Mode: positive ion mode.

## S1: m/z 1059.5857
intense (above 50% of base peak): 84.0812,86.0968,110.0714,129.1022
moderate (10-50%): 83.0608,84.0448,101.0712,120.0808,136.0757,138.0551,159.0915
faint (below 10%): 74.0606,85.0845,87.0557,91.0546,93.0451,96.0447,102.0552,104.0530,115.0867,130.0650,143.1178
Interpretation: Small ions: 159.0915 C10H11N2+, 143.1178 C7H15N2O+, 138.0551 C7H8NO2+, 136.0757 C8H10NO+, 130.0650 C9H8N+, 129.1022 C6H13N2O+, 120.0808 C8H10N+, 115.0867 C5H11N2O+, 110.0714 C5H8N3+, 102.0552 C4H8NO2+, 101.0712 C4H9N2O+, 96.0447 C5H6NO+, 93.0451 C5H5N2+, 91.0546 C7H7+, 87.0557 C3H7N2O+, 86.0968 C5H12N+, 84.0812 C5H10N+, 84.0448 C4H6NO+, 83.0608 C4H7N2+, 74.0606 C3H8NO+. Commonly read as 136.0757 (tyrosine immonium), 120.0808 (phenylalanine immonium), 110.0714 (histidine immonium), though other structures fit. tR 2.5 min.

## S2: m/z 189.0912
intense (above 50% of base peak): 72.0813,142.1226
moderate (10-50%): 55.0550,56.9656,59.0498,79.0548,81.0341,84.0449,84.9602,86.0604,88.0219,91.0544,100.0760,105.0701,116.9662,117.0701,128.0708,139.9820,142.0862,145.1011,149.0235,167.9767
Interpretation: Mass differences fit CO2 to 145.1011. Small ions: 145.1011 C11H13+, 142.1226 C8H16NO+, 117.0701 C9H9+, 105.0701 C8H9+, 91.0544 C7H7+, 81.0341 C5H5O+, 79.0548 C6H7+, 72.0813 C4H10N+, 59.0498 C3H7O+. Commonly read as 91.0544 (benzyl or tropylium), though other structures fit. tR 2.6 min.

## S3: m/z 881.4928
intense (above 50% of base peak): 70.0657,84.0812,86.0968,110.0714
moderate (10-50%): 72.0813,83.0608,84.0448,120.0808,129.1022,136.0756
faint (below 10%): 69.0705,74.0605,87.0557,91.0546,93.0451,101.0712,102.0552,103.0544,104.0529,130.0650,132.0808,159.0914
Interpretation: Small ions: 159.0914 C10H11N2+, 136.0756 C8H10NO+, 130.0650 C9H8N+, 129.1022 C6H13N2O+, 120.0808 C8H10N+, 110.0714 C5H8N3+, 102.0552 C4H8NO2+, 101.0712 C4H9N2O+, 93.0451 C5H5N2+, 91.0546 C7H7+, 87.0557 C3H7N2O+, 86.0968 C5H12N+, 84.0812 C5H10N+, 84.0448 C4H6NO+, 83.0608 C4H7N2+, 74.0605 C3H8NO+, 72.0813 C4H10N+, 70.0657 C4H8N+. Commonly read as 136.0756 (tyrosine immonium), 120.0808 (phenylalanine immonium), 110.0714 (histidine immonium), though other structures fit. tR 2.6 min.

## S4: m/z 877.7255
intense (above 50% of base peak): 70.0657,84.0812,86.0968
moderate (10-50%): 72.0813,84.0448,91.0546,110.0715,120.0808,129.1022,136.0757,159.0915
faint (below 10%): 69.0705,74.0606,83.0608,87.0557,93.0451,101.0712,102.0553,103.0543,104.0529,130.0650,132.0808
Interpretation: Small ions: 159.0915 C10H11N2+, 136.0757 C8H10NO+, 132.0808 C9H10N+, 130.0650 C9H8N+, 129.1022 C6H13N2O+, 120.0808 C8H10N+, 110.0715 C5H8N3+, 103.0543 C8H7+, 102.0553 C4H8NO2+, 101.0712 C4H9N2O+, 91.0546 C7H7+, 87.0557 C3H7N2O+, 86.0968 C5H12N+, 84.0812 C5H10N+, 84.0448 C4H6NO+, 83.0608 C4H7N2+, 74.0606 C3H8NO+, 72.0813 C4H10N+, 70.0657 C4H8N+, 69.0705 C5H9+. Commonly read as 136.0757 (tyrosine immonium), 120.0808 (phenylalanine immonium), 110.0715 (histidine immonium), though other structures fit. tR 2.6 min.

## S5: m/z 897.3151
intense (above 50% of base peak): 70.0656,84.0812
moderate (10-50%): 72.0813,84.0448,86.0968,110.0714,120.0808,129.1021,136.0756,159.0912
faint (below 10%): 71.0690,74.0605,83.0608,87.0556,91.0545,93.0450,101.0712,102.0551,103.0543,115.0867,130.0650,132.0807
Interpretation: Small ions: 136.0756 C8H10NO+, 132.0807 C9H10N+, 130.0650 C9H8N+, 129.1021 C6H13N2O+, 120.0808 C8H10N+, 110.0714 C5H8N3+, 102.0551 C4H8NO2+, 101.0712 C4H9N2O+, 91.0545 C7H7+, 87.0556 C3H7N2O+, 86.0968 C5H12N+, 84.0812 C5H10N+, 84.0448 C4H6NO+, 83.0608 C4H7N2+, 74.0605 C3H8NO+, 72.0813 C4H10N+, 70.0656 C4H8N+. Commonly read as 136.0756 (tyrosine immonium), 120.0808 (phenylalanine immonium), 110.0714 (histidine immonium), though other structures fit. tR 2.5 min.

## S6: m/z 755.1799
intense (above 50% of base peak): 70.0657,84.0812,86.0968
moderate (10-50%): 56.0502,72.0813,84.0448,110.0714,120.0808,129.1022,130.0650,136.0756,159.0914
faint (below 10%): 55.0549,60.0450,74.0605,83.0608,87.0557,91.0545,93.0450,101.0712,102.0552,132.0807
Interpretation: Small ions: 159.0914 C10H11N2+, 136.0756 C8H10NO+, 130.0650 C9H8N+, 129.1022 C6H13N2O+, 120.0808 C8H10N+, 110.0714 C5H8N3+, 102.0552 C4H8NO2+, 101.0712 C4H9N2O+, 93.0450 C5H5N2+, 91.0545 C7H7+, 87.0557 C3H7N2O+, 86.0968 C5H12N+, 84.0812 C5H10N+, 84.0448 C4H6NO+, 83.0608 C4H7N2+, 74.0605 C3H8NO+, 72.0813 C4H10N+, 70.0657 C4H8N+, 60.0450 C2H6NO+, 56.0502 C3H6N+, 55.0549 C4H7+. Commonly read as 136.0756 (tyrosine immonium), 120.0808 (phenylalanine immonium), 110.0714 (histidine immonium), though other structures fit. tR 2.5 min.

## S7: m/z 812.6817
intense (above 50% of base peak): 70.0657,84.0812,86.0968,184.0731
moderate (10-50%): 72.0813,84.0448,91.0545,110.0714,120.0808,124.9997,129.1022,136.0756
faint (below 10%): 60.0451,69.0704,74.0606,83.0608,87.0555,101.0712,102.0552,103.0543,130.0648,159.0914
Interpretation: Small ions: 159.0914 C10H11N2+, 136.0756 C8H10NO+, 130.0648 C9H8N+, 129.1022 C6H13N2O+, 120.0808 C8H10N+, 110.0714 C5H8N3+, 103.0543 C8H7+, 102.0552 C4H8NO2+, 101.0712 C4H9N2O+, 91.0545 C7H7+, 87.0555 C3H7N2O+, 86.0968 C5H12N+, 84.0812 C5H10N+, 84.0448 C4H6NO+, 83.0608 C4H7N2+, 74.0606 C3H8NO+, 72.0813 C4H10N+, 70.0657 C4H8N+, 69.0704 C5H9+, 60.0451 C2H6NO+. Commonly read as 136.0756 (tyrosine immonium), 120.0808 (phenylalanine immonium), 110.0714 (histidine immonium), though other structures fit. tR 2.7 min.

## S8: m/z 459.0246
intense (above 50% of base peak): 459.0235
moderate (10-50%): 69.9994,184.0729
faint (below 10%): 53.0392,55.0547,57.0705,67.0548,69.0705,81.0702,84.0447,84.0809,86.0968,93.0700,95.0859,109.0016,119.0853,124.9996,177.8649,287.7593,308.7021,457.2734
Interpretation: Small ions: 119.0853 C9H11+, 95.0859 C7H11+, 93.0700 C7H9+, 86.0968 C5H12N+, 84.0809 C5H10N+, 84.0447 C4H6NO+, 81.0702 C6H9+, 69.0705 C5H9+, 67.0548 C5H7+, 57.0705 C4H9+, 55.0547 C4H7+, 53.0392 C4H5+. Commonly read as 84.0809 (lysine or pipecolate immonium), though other structures fit. tR 2.9 min.

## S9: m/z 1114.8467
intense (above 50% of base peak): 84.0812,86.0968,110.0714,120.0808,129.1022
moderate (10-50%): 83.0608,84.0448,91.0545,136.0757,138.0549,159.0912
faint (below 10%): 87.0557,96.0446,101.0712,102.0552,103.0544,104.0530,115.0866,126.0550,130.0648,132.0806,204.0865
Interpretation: Small ions: 138.0549 C7H8NO2+, 136.0757 C8H10NO+, 132.0806 C9H10N+, 130.0648 C9H8N+, 129.1022 C6H13N2O+, 126.0550 C6H8NO2+, 120.0808 C8H10N+, 115.0866 C5H11N2O+, 110.0714 C5H8N3+, 103.0544 C8H7+, 102.0552 C4H8NO2+, 101.0712 C4H9N2O+, 96.0446 C5H6NO+, 91.0545 C7H7+, 87.0557 C3H7N2O+, 86.0968 C5H12N+, 84.0812 C5H10N+, 84.0448 C4H6NO+, 83.0608 C4H7N2+. Commonly read as 136.0757 (tyrosine immonium), 120.0808 (phenylalanine immonium), 110.0714 (histidine immonium), though other structures fit. tR 2.6 min.

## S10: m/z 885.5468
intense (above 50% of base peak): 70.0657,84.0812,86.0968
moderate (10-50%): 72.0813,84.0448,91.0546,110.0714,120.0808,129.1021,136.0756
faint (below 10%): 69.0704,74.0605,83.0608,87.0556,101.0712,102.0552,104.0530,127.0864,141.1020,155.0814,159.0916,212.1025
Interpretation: Small ions: 155.0814 C7H11N2O2+, 136.0756 C8H10NO+, 129.1021 C6H13N2O+, 127.0864 C6H11N2O+, 120.0808 C8H10N+, 110.0714 C5H8N3+, 102.0552 C4H8NO2+, 101.0712 C4H9N2O+, 91.0546 C7H7+, 87.0556 C3H7N2O+, 86.0968 C5H12N+, 84.0812 C5H10N+, 84.0448 C4H6NO+, 74.0605 C3H8NO+, 72.0813 C4H10N+, 70.0657 C4H8N+, 69.0704 C5H9+. Commonly read as 136.0756 (tyrosine immonium), 120.0808 (phenylalanine immonium), 110.0714 (histidine immonium), though other structures fit. tR 2.7 min.

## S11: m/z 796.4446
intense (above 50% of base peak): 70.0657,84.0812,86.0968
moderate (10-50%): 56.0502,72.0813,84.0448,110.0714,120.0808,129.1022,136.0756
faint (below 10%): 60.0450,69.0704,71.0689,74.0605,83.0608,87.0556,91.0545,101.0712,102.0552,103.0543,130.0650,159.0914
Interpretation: Small ions: 159.0914 C10H11N2+, 136.0756 C8H10NO+, 130.0650 C9H8N+, 129.1022 C6H13N2O+, 120.0808 C8H10N+, 110.0714 C5H8N3+, 103.0543 C8H7+, 102.0552 C4H8NO2+, 101.0712 C4H9N2O+, 91.0545 C7H7+, 87.0556 C3H7N2O+, 86.0968 C5H12N+, 84.0812 C5H10N+, 84.0448 C4H6NO+, 83.0608 C4H7N2+, 74.0605 C3H8NO+, 72.0813 C4H10N+, 70.0657 C4H8N+, 69.0704 C5H9+, 60.0450 C2H6NO+, 56.0502 C3H6N+. Commonly read as 136.0756 (tyrosine immonium), 120.0808 (phenylalanine immonium), 110.0714 (histidine immonium), though other structures fit. tR 2.6 min.

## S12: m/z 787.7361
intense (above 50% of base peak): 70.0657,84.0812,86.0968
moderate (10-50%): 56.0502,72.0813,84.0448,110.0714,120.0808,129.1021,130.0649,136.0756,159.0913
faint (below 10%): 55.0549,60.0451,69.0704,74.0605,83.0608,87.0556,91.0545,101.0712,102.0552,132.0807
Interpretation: Small ions: 136.0756 C8H10NO+, 132.0807 C9H10N+, 130.0649 C9H8N+, 129.1021 C6H13N2O+, 120.0808 C8H10N+, 110.0714 C5H8N3+, 102.0552 C4H8NO2+, 101.0712 C4H9N2O+, 91.0545 C7H7+, 87.0556 C3H7N2O+, 86.0968 C5H12N+, 84.0812 C5H10N+, 84.0448 C4H6NO+, 83.0608 C4H7N2+, 74.0605 C3H8NO+, 72.0813 C4H10N+, 70.0657 C4H8N+, 69.0704 C5H9+, 60.0451 C2H6NO+, 56.0502 C3H6N+, 55.0549 C4H7+. Commonly read as 136.0756 (tyrosine immonium), 120.0808 (phenylalanine immonium), 110.0714 (histidine immonium), though other structures fit. tR 2.5 min.

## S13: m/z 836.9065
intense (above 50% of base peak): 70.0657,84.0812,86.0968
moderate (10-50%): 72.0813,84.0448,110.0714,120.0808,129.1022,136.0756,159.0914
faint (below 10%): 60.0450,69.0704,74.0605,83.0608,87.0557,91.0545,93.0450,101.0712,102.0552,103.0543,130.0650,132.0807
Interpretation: Small ions: 159.0914 C10H11N2+, 136.0756 C8H10NO+, 132.0807 C9H10N+, 130.0650 C9H8N+, 129.1022 C6H13N2O+, 120.0808 C8H10N+, 110.0714 C5H8N3+, 103.0543 C8H7+, 102.0552 C4H8NO2+, 101.0712 C4H9N2O+, 93.0450 C5H5N2+, 91.0545 C7H7+, 87.0557 C3H7N2O+, 86.0968 C5H12N+, 84.0812 C5H10N+, 84.0448 C4H6NO+, 83.0608 C4H7N2+, 74.0605 C3H8NO+, 72.0813 C4H10N+, 70.0657 C4H8N+, 60.0450 C2H6NO+. Commonly read as 136.0756 (tyrosine immonium), 120.0808 (phenylalanine immonium), 110.0714 (histidine immonium), though other structures fit. tR 2.5 min.

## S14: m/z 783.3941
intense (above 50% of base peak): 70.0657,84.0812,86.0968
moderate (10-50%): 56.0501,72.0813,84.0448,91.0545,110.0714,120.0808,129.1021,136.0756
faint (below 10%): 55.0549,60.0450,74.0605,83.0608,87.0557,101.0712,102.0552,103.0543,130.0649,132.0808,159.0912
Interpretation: Small ions: 136.0756 C8H10NO+, 130.0649 C9H8N+, 129.1021 C6H13N2O+, 120.0808 C8H10N+, 110.0714 C5H8N3+, 103.0543 C8H7+, 102.0552 C4H8NO2+, 101.0712 C4H9N2O+, 91.0545 C7H7+, 87.0557 C3H7N2O+, 86.0968 C5H12N+, 84.0812 C5H10N+, 84.0448 C4H6NO+, 83.0608 C4H7N2+, 74.0605 C3H8NO+, 72.0813 C4H10N+, 70.0657 C4H8N+, 60.0450 C2H6NO+, 56.0501 C3H6N+, 55.0549 C4H7+. Commonly read as 136.0756 (tyrosine immonium), 120.0808 (phenylalanine immonium), 110.0714 (histidine immonium), though other structures fit. tR 2.6 min.

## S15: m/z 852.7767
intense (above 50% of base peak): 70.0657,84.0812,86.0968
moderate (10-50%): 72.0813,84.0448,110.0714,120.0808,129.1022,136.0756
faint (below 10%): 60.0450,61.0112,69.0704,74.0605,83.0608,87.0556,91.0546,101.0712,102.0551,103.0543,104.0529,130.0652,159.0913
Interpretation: Small ions: 136.0756 C8H10NO+, 130.0652 C9H8N+, 129.1022 C6H13N2O+, 120.0808 C8H10N+, 110.0714 C5H8N3+, 103.0543 C8H7+, 102.0551 C4H8NO2+, 101.0712 C4H9N2O+, 91.0546 C7H7+, 87.0556 C3H7N2O+, 86.0968 C5H12N+, 84.0812 C5H10N+, 84.0448 C4H6NO+, 83.0608 C4H7N2+, 74.0605 C3H8NO+, 72.0813 C4H10N+, 70.0657 C4H8N+, 69.0704 C5H9+. Commonly read as 136.0756 (tyrosine immonium), 120.0808 (phenylalanine immonium), 110.0714 (histidine immonium), though other structures fit. tR 2.7 min.

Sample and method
Mass spectrometer: Q Exactive Plus
Study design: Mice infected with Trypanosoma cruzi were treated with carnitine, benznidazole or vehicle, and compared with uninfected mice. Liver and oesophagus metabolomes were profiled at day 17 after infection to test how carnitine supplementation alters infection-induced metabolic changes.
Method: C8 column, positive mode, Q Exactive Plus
Run type: pooled QC
Dataset: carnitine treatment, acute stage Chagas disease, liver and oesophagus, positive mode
